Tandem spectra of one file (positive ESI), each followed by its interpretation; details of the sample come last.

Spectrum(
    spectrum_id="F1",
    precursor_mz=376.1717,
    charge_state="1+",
    peaks=[(70.065, 25, "C4H8N+"), (72.081, 70, "C4H10N+"), (84.044, 95, "C4H6NO+"), (86.096, 12, "C5H12N+"), (102.055, 46, "C4H8NO2+"), (118.086, 100, "C5H12NO2+"), (167.082, 15, "C8H11N2O2+"), (195.076, 18, "C9H11N2O3+"), (213.087, 11, "C9H13N2O4+"), (231.097, 13, "C9H15N2O5+"), (241.081, 22, "C10H13N2O5+"), (259.093, 16, "C10H15N2O6+"), (358.161, 41, "C15H24N3O7+ (H2O lost)"), (376.169, 29, "precursor")]
)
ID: [M+H]+ of C15H25N3O8; a weak lead is Glu-Glu-Val, CC(C)C(NC(=O)C(CCC(=O)O)NC(=O)C(N)CCC(=O)O)C(=O)O or something close to it. Likely class: Polypeptides. Observed at 2.1 min.
Possible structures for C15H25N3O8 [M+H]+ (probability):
- 0.58 Glu-Glu-Val, CC(C)C(NC(=O)C(CCC(=O)O)NC(=O)C(N)CCC(=O)O)C(=O)O
- 0.42 something else

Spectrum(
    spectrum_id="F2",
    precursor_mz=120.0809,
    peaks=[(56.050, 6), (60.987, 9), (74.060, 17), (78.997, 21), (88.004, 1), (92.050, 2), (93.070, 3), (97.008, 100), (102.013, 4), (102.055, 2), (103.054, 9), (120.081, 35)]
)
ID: Tentative composition C8H10N+. Observed at 2.1 min.

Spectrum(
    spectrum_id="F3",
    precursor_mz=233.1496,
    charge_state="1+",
    peaks=[(56.050, 13, "C3H6N+"), (57.034, 2), (58.065, 3), (74.060, 100, "C3H8NO+"), (81.081, 2), (84.045, 4, "C4H6NO+"), (86.096, 27, "C5H12N+"), (101.071, 3), (132.102, 25, "C6H14NO2+"), (166.813, 2), (187.144, 19, "C9H19N2O2+ (CH2O2 lost)"), (215.139, 5, "C10H19N2O3+ (H2O lost)"), (217.090, 2), (233.149, 18, "precursor")]
)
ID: C10H21N2O4+; most likely C10H20N2O4 as [M+H]+. No structure assigned. Likely class: Carboxylic acids and derivatives. Observed at 2.1 min.
Possible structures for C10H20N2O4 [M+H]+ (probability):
- 0.30 Threonylleucine, CC(C)CC(NC(=O)C(N)C(C)O)C(=O)O
- 0.10 Thr-Ile, CCC(C)C(NC(=O)C(N)C(C)O)C(=O)O
- 0.60 something else

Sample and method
Instrument: Q Exactive
Run type: blank
Study: P aeruginosa specialized metabolome
Accession: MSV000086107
